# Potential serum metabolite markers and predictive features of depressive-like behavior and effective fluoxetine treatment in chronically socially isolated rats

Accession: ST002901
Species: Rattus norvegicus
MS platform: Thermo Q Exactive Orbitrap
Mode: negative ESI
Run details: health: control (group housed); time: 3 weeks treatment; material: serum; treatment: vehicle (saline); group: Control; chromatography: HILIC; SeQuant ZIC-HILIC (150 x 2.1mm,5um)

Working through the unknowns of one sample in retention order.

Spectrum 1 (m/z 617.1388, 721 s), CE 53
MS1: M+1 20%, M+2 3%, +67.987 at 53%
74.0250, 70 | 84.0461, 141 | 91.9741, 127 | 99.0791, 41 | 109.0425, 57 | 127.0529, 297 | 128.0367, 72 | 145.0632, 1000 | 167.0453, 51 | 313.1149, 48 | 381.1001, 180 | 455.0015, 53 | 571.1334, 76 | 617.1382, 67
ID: No formula scored well. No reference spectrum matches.

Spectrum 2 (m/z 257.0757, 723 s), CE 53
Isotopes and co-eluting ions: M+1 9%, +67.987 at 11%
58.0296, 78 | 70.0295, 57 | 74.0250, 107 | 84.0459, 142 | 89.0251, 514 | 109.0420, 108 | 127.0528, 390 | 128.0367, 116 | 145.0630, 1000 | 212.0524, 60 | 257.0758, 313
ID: No formula scored well. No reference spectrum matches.

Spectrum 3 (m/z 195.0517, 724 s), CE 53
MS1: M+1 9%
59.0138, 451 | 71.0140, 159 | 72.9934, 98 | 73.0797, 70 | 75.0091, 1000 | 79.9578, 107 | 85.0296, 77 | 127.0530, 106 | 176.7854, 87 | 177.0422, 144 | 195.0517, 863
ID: Tentatively Gluconic acid, O=C(O)C(O)C(O)C(O)C(O)CO or a related isomer (C6H12O7, [M-H]-).
Ranked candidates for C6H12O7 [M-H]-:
- Gluconic acid, O=C(O)C(O)C(O)C(O)C(O)CO (47%)
- 6-(hydroxymethyl)oxane-2,2,3,4,5-pentol, OCC1OC(O)(O)C(O)C(O)C1O (6%)
- 2-[(1R)-1,2-dihydroxyethoxy]-3,4-dihydroxybutanoic acid, O=C(O)C(OC(O)CO)C(O)CO (5%)
- 2-hydroperoxy-6-(hydroxymethyl)oxane-3,4,5-triol, OCC1OC(OO)C(O)C(O)C1O (4%)
- none of these (38%)
Peaks:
- 195.0517 precursor
- 85.0296 C4H5O2-
- 75.0091 C2H3O3-
- 72.9934 C2HO3-
- 71.0140 C3H3O2-
- 59.0138 C2H3O2-

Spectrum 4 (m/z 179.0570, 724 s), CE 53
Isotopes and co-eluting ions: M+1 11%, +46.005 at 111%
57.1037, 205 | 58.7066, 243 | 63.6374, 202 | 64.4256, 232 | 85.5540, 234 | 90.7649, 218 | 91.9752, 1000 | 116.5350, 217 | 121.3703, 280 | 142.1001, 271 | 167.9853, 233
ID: Best ion formula, uncertain: C7H7N4O2-. This scan alone may not settle the call. Much of the strong signal is not assigned to this ion.

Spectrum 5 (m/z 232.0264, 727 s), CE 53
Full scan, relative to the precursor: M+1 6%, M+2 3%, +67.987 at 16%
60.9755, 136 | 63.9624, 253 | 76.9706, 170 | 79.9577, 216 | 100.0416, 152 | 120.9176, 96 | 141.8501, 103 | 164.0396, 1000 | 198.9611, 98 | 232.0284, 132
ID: Tentatively Methionine sulfoxide, C[S+]([O-])CCC(N)C(=O)O or a related isomer (C5H11NO3S, [M-H+HCOONa]-). This ion alone may not settle the call.
Peaks:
- 232.0284 precursor
- 164.0396 C5H10NO3S- loss of CHNaO2
- 100.0416 C4H6NO2-
- 76.9706 CHO2S-
- 60.9755 CHOS-

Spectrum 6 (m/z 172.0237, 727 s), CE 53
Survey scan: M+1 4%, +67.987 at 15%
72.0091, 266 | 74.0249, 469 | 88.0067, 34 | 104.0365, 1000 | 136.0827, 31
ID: No formula scored well. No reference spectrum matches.

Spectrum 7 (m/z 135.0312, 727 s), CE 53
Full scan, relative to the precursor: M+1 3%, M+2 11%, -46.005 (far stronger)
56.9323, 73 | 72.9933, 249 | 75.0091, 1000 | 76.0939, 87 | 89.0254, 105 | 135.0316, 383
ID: Precursor loses CH2O2 to 89.0254. No formula scored well. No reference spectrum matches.

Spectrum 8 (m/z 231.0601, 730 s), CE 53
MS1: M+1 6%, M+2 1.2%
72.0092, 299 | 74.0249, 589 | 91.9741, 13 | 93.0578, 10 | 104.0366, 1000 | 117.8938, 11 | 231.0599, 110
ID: No formula scored well. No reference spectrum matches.

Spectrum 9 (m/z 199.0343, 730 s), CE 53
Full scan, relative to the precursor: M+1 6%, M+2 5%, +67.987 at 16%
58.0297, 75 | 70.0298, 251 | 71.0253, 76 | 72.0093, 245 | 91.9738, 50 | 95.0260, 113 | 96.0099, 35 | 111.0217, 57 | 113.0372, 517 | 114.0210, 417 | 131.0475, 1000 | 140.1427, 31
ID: No formula scored well. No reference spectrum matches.

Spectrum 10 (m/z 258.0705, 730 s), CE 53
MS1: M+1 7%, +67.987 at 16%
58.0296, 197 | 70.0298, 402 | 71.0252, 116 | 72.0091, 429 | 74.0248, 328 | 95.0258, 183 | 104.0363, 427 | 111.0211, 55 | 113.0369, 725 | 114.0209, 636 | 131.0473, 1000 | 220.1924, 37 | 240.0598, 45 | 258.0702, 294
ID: No formula scored well. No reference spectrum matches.

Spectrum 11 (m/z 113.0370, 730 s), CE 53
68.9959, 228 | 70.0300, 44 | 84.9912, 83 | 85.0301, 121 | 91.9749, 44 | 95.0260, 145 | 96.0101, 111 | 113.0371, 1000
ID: Precursor loses NH3 to 96.0101, H2O to 95.0260. No formula scored well. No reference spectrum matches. The spectrum may be mixed.

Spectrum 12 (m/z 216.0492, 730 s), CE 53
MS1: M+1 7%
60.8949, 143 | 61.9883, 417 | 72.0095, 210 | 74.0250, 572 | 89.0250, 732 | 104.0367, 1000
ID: No formula scored well. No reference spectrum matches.

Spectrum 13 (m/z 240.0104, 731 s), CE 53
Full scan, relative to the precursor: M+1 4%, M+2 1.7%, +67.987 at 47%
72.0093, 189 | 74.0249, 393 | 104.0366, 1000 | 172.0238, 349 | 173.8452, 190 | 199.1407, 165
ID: No formula scored well. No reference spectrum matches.

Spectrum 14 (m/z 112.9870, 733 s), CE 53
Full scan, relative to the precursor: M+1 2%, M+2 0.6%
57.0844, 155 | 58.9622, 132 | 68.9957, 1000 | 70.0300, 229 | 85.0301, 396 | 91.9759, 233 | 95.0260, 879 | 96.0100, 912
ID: No formula scored well. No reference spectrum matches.

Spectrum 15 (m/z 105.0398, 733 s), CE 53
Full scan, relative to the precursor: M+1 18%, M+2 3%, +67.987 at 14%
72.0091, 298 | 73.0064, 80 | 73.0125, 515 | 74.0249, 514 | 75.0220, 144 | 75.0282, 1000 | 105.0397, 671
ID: No formula scored well. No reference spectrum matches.

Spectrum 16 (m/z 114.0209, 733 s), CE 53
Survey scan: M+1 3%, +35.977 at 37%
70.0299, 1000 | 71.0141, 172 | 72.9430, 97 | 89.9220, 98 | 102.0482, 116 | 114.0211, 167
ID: No formula scored well. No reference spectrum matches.

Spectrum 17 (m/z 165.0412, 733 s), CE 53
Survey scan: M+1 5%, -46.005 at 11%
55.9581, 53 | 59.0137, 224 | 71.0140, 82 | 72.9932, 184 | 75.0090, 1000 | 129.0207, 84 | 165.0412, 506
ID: No formula scored well. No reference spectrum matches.

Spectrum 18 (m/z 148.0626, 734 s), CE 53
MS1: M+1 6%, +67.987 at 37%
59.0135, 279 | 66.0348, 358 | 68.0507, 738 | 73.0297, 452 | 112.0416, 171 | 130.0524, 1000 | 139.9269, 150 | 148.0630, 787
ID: Precursor loses H2O to 130.0524, 2 H2O to 112.0416. No formula scored well. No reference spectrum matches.

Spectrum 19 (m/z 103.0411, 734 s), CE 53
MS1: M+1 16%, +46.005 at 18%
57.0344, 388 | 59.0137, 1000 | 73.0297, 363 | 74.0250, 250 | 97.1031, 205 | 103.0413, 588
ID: No formula scored well. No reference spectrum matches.

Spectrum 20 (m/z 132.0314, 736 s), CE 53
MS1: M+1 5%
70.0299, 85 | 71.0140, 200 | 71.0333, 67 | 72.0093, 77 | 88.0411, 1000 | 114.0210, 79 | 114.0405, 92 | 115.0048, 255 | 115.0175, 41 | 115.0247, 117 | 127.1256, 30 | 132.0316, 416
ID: Precursor loses NH3 to 115.0048, CO2 to 88.0411. No formula scored well. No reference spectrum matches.

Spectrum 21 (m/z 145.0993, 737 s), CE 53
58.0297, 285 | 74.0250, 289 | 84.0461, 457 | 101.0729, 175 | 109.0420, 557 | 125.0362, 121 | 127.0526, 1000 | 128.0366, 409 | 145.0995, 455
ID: No formula scored well. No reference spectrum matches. The spectrum may be mixed.

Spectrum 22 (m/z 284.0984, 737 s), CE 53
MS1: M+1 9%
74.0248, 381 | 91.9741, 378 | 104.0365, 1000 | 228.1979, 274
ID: Likely formula C9H19NO9 ([M-H]-, ion C9H18NO9-). This scan alone may not settle the call.
Ranked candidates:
- NC(CO)C(=O)OC(O)C(O)C(O)C(O)C(O)CO as [M-H]- (in silico) (11%)
- NC(CO)C(=O)OCC(O)C(O)C(O)CO as [M+HCOO]- (5%)
- none of these (84%)
Peaks:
- 104.0365 C3H6NO3-
- 74.0248 C2H4NO2-

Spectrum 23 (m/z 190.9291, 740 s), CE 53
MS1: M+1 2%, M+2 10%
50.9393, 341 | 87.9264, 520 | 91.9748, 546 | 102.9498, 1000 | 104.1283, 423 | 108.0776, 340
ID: Reads as inorganic or metal-containing ion. This scan alone may not settle the call.

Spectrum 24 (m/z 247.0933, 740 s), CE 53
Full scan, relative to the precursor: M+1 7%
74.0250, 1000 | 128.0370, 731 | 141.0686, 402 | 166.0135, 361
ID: Likely formula C9H16N2O6 ([M-H]-, ion C9H15N2O6-).

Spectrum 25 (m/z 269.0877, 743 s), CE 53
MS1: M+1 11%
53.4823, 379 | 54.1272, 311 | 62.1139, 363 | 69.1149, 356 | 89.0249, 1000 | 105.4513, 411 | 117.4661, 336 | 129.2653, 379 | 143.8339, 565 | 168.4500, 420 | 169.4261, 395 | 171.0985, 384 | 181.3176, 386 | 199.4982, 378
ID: Best ion formula, uncertain: C9H17O9-. This scan alone may not settle the call. Much of the strong signal is not assigned to this ion.

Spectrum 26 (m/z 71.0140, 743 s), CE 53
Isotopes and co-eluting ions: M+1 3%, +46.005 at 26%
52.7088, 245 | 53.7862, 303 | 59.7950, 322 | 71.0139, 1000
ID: Best ion formula, uncertain: C3H3O2-. This ion alone may not settle the call.

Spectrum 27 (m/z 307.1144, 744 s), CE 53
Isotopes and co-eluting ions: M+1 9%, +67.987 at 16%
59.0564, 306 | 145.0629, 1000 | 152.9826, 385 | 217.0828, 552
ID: Best ion formula, uncertain: C11H19N2O8-. This ion alone may not settle the call.
Peaks:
- 217.0828 C8H13N2O5- loss of C3H6O3
- 145.0629 C5H9N2O3-

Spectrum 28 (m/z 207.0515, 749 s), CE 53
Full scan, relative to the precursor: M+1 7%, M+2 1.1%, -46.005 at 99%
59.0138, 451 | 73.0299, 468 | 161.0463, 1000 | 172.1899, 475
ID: Best ion formula, uncertain: C7H11O7-. This scan alone may not settle the call.
Peaks:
- 161.0463 C6H9O5- loss of CH2O2
- 73.0299 C3H5O2-
- 59.0138 C2H3O2-

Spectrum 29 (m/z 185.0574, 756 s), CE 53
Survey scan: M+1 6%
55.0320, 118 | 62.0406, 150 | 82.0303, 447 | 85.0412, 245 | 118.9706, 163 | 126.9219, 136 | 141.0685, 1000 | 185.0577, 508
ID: Precursor loses CO2 to 141.0685. No formula scored well. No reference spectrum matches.
